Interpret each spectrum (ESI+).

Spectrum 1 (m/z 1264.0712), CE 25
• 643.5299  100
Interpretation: The ion is C78H144NaO10+. Another ion of the same compound would help confirm this. Much of the strong signal is not assigned to this ion. Elutes at 12.6 min.

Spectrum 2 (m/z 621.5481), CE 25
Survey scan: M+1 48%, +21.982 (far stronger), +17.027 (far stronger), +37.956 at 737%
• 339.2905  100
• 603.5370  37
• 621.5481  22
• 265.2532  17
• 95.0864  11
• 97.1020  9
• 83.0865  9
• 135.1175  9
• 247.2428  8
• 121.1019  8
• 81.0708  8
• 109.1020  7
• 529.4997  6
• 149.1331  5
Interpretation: The ion is C39H73O5+. Elutes at 12.6 min.

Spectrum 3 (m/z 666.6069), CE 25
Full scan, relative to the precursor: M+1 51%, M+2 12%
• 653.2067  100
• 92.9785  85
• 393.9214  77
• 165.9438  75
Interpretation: Likely inorganic or metal-containing ion. Confidence 0.65. Elutes at 12.5 min.

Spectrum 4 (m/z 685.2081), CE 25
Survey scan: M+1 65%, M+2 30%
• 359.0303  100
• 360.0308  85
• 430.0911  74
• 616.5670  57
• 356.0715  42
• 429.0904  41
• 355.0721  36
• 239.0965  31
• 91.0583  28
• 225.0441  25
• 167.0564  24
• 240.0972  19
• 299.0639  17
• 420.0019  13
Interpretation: Likely siloxane background ion. Confidence 0.95. Elutes at 12.8 min.

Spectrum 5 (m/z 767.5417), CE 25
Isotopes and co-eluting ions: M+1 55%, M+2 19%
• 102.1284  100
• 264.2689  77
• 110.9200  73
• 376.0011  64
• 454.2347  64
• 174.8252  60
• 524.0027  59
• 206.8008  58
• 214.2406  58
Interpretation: Ion formula probably C49H76KO4+. Another ion of the same compound would help confirm this. Much of the strong signal is not assigned to this ion. Elutes at 12.7 min.

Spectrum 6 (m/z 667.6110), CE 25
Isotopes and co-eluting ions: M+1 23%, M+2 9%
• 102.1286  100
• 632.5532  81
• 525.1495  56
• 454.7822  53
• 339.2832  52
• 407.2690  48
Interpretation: Ion formula probably C41H80NO5+. The selected precursor is its M+1 isotope peak. Elutes at 12.7 min.

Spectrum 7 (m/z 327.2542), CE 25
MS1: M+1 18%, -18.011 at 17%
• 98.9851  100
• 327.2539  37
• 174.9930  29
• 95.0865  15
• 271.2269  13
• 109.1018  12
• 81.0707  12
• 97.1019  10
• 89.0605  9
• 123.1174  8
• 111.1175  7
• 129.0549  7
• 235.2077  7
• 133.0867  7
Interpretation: The ion is C19H35O4+. This scan alone may not settle the call. Elutes at 12.6 min.

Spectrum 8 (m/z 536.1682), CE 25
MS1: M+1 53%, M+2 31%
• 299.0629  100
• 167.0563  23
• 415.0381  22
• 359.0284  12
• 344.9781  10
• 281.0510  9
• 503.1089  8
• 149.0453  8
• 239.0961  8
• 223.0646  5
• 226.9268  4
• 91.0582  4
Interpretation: Likely siloxane background ion. Confidence 0.95. Elutes at 12.8 min.

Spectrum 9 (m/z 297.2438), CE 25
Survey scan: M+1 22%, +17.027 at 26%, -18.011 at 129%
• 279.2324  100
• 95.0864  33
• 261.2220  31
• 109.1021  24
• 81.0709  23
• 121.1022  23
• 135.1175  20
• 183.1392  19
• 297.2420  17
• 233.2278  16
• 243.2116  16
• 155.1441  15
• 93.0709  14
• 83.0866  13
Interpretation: The ion is C18H33O3+. Confidence 1.00. Elutes at 12.8 min.
Assigned peaks: 81.0709 C6H9+; 83.0866 C6H11+; 93.0709 C7H9+; 95.0864 C7H11+; 109.1021 C8H13+; 121.1022 C9H13+; 135.1175 C10H15+; 155.1441 C10H19O+; 183.1392 C11H19O2+; 233.2278 C17H29+ (loss of CH2O2 + H2O); 297.2420 C18H33O3+ (precursor)

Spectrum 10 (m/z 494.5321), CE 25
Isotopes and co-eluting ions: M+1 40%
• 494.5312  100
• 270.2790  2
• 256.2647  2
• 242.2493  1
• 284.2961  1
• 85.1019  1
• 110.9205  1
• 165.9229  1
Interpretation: Ion formula probably C33H68NO+. Confidence 0.88. Elutes at 12.7 min.
Assigned peaks: 85.1019 C6H13+; 242.2493 C15H32NO+; 256.2647 C16H34NO+; 284.2961 C18H38NO+; 494.5312 C33H68NO+ (precursor)

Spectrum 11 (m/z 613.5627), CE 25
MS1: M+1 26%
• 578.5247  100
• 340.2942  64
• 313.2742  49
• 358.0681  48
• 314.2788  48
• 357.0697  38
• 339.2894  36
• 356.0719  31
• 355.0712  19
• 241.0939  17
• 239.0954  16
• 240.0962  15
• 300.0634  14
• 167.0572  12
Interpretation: The ion is C37H74NO5+. The selected precursor is its M+1 isotope peak. Elutes at 12.6 min.

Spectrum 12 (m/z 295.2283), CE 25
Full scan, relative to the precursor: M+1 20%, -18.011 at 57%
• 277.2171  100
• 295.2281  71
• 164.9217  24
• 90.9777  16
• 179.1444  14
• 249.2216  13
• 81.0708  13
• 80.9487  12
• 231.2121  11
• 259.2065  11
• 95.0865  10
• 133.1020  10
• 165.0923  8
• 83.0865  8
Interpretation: The ion is C18H31O3+. Elutes at 12.9 min.

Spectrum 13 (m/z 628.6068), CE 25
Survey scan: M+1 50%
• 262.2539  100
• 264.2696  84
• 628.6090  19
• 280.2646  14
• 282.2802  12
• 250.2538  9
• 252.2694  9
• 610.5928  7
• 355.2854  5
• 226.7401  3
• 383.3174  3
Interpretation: The ion is C42H78NO2+. Elutes at 12.9 min.

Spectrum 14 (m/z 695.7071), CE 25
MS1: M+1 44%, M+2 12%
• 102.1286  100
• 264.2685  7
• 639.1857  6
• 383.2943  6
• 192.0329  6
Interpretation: Fragments with one fitting formula: 102.1286 C6H16N+. Tentative formulas, best first: C44H91N2O3+ 0.19. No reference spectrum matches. Elutes at 12.8 min.

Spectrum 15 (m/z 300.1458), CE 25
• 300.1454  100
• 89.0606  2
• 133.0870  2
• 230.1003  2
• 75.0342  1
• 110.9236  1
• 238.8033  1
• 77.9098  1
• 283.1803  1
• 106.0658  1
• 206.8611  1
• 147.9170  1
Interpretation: Ion formula probably C14H22NO6+. The call may need more than this one scan. Elutes at 12.6 min.

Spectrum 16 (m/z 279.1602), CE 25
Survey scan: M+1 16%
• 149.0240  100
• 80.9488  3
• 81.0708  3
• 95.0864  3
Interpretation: Ion C16H23O4+, likely [M+H]+ of C16H22O4; structure open. Likely class: Benzene and substituted derivatives. Confidence 0.98. Elutes at 12.6 min.
Assigned peaks: 149.0240 C8H5O3+
Ranked candidates for C16H22O4 [M+H]+: Dibutyl phthalate, CCCCOC(=O)c1ccccc1C(=O)OCCCC, p=0.30; Diisobutyl phthalate, CC(C)COC(=O)c1ccccc1C(=O)OCC(C)C, p=0.07; MEHP, CCCCC(CC)COC(=O)c1ccccc1C(=O)O, p=0.05; other, p=0.58

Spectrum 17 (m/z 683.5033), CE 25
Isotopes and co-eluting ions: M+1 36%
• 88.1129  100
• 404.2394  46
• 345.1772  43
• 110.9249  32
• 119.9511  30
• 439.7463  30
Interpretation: The ion is C41H72KO5+. Another ion of the same compound would help confirm this. Much of the strong signal is not assigned to this ion. Elutes at 12.5 min.

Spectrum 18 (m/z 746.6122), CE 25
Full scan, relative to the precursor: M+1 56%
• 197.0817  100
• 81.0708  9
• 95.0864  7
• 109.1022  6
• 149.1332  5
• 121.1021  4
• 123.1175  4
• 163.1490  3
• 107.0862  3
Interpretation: Tentatively ubiquinol-8, COc1c(O)c(C)c(CC=C(C)CCC=C(C)CCC=C(C)CCC=C(C)CCC=C(C)CCC=C(C)CCC=C(C)CCC=C(C)C)c(O)c1OC or a related isomer (C49H76O4, [M+NH4]+). Likely class: Prenol lipids. Confidence 0.52. Elutes at 12.7 min.
Assigned peaks: 81.0708 C6H9+; 95.0864 C7H11+; 109.1022 C8H13+; 121.1021 C9H13+; 149.1332 C11H17+; 197.0817 C10H13O4+
Ranked candidates for C49H76O4 [M+NH4]+: ubiquinol-8, COc1c(O)c(C)c(CC=C(C)CCC=C(C)CCC=C(C)CCC=C(C)CCC=C(C)CCC=C(C)CCC=C(C)CCC=C(C)C)c(O)c1OC, p=0.50; other, p=0.50

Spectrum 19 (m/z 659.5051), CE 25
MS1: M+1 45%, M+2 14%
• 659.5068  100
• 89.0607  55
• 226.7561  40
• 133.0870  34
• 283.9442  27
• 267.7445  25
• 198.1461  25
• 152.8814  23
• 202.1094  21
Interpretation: The ion is C39H72KO5+. Another ion of the same compound would help confirm this. Elutes at 12.7 min.

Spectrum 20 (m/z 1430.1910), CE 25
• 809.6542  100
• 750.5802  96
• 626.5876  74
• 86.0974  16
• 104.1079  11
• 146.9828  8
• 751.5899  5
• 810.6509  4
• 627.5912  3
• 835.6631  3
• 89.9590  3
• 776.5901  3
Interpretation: Fragments with one fitting formula: 104.1079 C5H14NO+, 86.0974 C5H12N+. Formula: undetermined. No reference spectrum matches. Elutes at 12.5 min.

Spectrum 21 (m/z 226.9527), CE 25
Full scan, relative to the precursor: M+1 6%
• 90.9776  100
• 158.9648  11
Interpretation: Probably not a sample metabolite as such: salt cluster ion, C3HO4F3Na3+. Confidence 0.97. Elutes at 12.8 min.

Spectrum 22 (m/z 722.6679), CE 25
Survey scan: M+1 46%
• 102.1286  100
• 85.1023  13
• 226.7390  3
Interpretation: Ion formula probably C45H88NO5+. Confidence 0.55. Elutes at 12.6 min.
Assigned peaks: 85.1023 C6H13+; 102.1286 C6H16N+

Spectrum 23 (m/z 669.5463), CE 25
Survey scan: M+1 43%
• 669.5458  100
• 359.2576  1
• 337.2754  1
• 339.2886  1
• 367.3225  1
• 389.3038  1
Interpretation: Ion formula probably C41H74NaO5+. Elutes at 12.7 min.
Assigned peaks: 339.2886 C19H40NaO3+; 359.2576 C21H36NaO3+; 669.5458 C41H74NaO5+ (precursor)

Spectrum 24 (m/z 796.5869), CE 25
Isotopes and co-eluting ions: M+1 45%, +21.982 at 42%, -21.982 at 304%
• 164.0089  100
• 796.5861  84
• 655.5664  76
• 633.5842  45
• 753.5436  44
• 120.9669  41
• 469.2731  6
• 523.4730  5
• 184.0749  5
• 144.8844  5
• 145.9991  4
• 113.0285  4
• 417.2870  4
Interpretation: Ion formula probably C43H84NNaO8P+. Elutes at 12.7 min.

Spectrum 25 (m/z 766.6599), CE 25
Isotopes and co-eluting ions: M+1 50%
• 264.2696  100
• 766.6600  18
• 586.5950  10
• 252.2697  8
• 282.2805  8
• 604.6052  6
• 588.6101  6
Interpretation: The ion is C46H88NO7+. Elutes at 12.9 min.

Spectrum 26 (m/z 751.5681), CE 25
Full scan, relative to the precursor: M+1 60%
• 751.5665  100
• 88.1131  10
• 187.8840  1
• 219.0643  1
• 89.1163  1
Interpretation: Ion formula probably C49H76NaO4+. Another ion of the same compound would help confirm this. Elutes at 12.7 min.

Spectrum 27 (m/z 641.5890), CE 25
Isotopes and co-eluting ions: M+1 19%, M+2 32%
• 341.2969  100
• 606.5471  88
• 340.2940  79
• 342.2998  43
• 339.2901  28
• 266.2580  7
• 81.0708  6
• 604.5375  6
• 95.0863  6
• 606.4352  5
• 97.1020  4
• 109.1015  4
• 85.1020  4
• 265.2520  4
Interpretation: Fragments with one fitting formula: 95.0863 C7H11+, 81.0708 C6H9+. Formula: undetermined. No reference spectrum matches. Elutes at 12.6 min.

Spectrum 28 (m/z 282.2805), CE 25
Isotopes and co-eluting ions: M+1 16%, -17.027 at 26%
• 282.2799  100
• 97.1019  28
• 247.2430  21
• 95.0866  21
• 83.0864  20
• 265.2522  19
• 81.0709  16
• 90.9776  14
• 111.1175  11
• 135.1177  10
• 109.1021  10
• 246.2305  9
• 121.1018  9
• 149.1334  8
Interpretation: The ion is C18H36NO+. Likely class: Fatty Acyls. Confidence 1.00. Elutes at 12.9 min.
Assigned peaks: 81.0709 C6H9+; 83.0864 C6H11+; 95.0866 C7H11+; 97.1019 C7H13+; 109.1021 C8H13+; 111.1175 C8H15+; 121.1018 C9H13+; 135.1177 C10H15+; 149.1334 C11H17+; 282.2799 C18H36NO+ (precursor)

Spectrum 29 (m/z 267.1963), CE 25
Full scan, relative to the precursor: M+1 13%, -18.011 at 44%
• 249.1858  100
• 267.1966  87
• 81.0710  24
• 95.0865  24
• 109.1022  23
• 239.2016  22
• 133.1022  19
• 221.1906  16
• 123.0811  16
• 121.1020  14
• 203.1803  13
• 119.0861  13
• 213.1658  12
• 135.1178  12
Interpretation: The ion is C16H27O3+. Confidence 1.00. Elutes at 12.6 min.
Assigned peaks: 81.0710 C6H9+; 95.0865 C7H11+; 109.1022 C8H13+; 119.0861 C9H11+; 121.1020 C9H13+; 123.0811 C8H11O+; 133.1022 C10H13+; 135.1178 C10H15+; 203.1803 C15H23+ (loss of CH2O2 + H2O); 213.1658 C16H21+ (loss of 3 H2O); 239.2016 C15H27O2+ (loss of CO); 267.1966 C16H27O3+ (precursor)

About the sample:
Sample origin: Mus musculus
MS platform: Thermo Q Exactive Plus Orbitrap
Treatment: high-fat diet
Genotype: wild type
Time: 16 weeks
Material: liver
Method: positive mode, reversed phase C18
Sample: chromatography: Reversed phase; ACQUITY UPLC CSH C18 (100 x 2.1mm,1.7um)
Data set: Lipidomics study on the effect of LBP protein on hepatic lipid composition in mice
